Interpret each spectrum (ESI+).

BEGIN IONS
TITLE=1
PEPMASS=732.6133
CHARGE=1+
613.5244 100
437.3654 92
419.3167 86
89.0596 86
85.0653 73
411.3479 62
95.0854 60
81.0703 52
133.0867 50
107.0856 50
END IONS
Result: Tentative composition C45H82NO6+. This scan alone may not settle the call. Estimated probability 0.88. Retention 18.4 min. Energy setting: 30.
Fragment ions: 411.3479 C28H45NO+• | 107.0856 C8H11+ | 95.0854 C7H11+ | 85.0653 C5H9O+ | 81.0703 C6H9+

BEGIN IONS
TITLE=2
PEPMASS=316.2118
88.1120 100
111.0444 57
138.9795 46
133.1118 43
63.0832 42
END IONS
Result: Tentative composition C16H30NO5+. Estimated probability 0.68. Retention 18.4 min. Energy setting: 30.
Fragment ions: 111.0444 C6H7O2+ | 88.1120 C5H14N+

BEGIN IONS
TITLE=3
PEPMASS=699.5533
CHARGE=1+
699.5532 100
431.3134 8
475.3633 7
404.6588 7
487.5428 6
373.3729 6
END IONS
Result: Tentative composition C42H76NaO6+. This scan alone may not settle the call. Retention 18.4 min. Energy setting: 30.

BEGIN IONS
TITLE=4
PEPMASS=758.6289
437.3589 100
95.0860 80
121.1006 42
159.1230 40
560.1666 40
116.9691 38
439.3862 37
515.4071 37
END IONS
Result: Tentative composition C47H84NO6+. Retention 18.4 min. Energy setting: 30.

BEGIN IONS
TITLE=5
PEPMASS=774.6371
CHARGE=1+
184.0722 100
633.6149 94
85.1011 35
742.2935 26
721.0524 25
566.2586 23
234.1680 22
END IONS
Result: Tentative composition C44H89NO7P+. Retention 18.4 min. Energy setting: 30.

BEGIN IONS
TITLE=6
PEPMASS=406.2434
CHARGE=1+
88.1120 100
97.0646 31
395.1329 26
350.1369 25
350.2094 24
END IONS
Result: Low-mass fragments fit 97.0646 C6H9O+, 88.1120 C5H14N+. Candidate ion formulas, none certain: C19H36NO8+, score 0.34. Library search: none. Retention 18.4 min. Energy setting: 30.

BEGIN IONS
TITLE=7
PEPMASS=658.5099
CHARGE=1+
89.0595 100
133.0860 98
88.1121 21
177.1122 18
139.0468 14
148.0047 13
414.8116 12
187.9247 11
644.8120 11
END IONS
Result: Tentative composition C33H72NO11+. Estimated probability 0.63. Retention 18.4 min. Energy setting: 30.
Fragment ions: 177.1122 C8H17O4+ | 133.0860 C6H13O3+ | 89.0595 C4H9O2+

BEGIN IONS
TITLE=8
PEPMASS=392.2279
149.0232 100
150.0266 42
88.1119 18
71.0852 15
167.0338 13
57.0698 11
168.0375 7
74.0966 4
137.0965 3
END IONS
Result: Tentative composition C18H34NO8+. This ion alone may not settle the call. Estimated probability 0.63. The spectrum may be mixed. Retention 18.4 min. Energy setting: 30.
Fragment ions: 167.0338 C8H7O4+ | 149.0232 C8H5O3+ | 88.1119 C5H14N+ | 71.0852 C5H11+ | 57.0698 C4H9+

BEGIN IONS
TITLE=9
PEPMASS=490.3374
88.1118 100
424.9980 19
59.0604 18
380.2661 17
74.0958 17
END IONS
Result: Low-mass fragments fit 88.1118 C5H14N+, 59.0604 C2H7N2+. Formula: undetermined. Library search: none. The spectrum may be mixed. Retention 18.4 min. Energy setting: 30.

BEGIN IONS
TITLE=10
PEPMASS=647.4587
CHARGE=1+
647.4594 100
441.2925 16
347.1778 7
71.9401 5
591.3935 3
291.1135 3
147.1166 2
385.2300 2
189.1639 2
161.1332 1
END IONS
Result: The ion is C42H64O3P+. Retention 18.4 min. Energy setting: 30.

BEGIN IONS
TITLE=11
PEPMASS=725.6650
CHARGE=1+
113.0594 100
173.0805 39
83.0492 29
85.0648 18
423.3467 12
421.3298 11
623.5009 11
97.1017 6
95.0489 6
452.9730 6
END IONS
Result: Candidate ion formulas, none certain: C45H89O6+, score 0.91. If right, neutral C45H88O6, [M+H]+. Assuming C45H89O6+: fragment formulas: 173.0805 C8H13O4+, 113.0594 C6H9O2+, 97.1017 C7H13+, 95.0489 C6H7O+, 85.0648 C5H9O+, 83.0492 C5H7O+. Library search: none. Retention 18.4 min. Energy setting: 30.

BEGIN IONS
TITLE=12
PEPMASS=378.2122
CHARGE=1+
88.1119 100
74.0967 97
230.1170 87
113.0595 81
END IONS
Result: Tentative composition C17H32NO8+. Estimated probability 0.85. Retention 18.4 min. Energy setting: 30.
Fragment ions: 230.1170 C14H16NO2+ | 113.0595 C6H9O2+ | 88.1119 C5H14N+ | 74.0967 C4H12N+

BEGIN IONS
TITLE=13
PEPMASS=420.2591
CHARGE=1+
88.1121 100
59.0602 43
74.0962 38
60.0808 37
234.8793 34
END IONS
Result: Tentative composition C20H38NO8+. This scan alone may not settle the call. Estimated probability 0.87. Retention 18.4 min. Energy setting: 30.
Fragment ions: 88.1121 C5H14N+ | 74.0962 C4H12N+ | 60.0808 C3H10N+

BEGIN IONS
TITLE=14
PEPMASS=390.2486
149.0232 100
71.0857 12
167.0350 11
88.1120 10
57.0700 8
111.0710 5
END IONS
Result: Low-mass fragments fit 88.1120 C5H14N+, 71.0857 C5H11+, 57.0700 C4H9+. Formula: undetermined. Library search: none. Retention 18.4 min. Energy setting: 30.

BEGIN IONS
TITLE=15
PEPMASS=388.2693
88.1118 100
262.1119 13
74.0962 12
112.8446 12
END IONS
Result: Tentative composition C20H38NO6+. This scan alone may not settle the call. Estimated probability 0.77. Retention 18.4 min. Energy setting: 30.
Fragment ions: 88.1118 C5H14N+ | 74.0962 C4H12N+

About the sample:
Organism or sample type: Caenorhabditis elegans
Mass spectrometer: Thermo Orbitrap ID-X Tribrid
This injection: material: whole worms (day 1 adults); time: day 1 adult; method: positive mode lipidomics, C18; medium: NGM plates with OP50, 51 mM NaCl; genotype: wild type; chromatography: Reversed phase; Thermo Accucore Vanquish C18+ UHPLC (100 x 2.1mm, 1.5um)
Data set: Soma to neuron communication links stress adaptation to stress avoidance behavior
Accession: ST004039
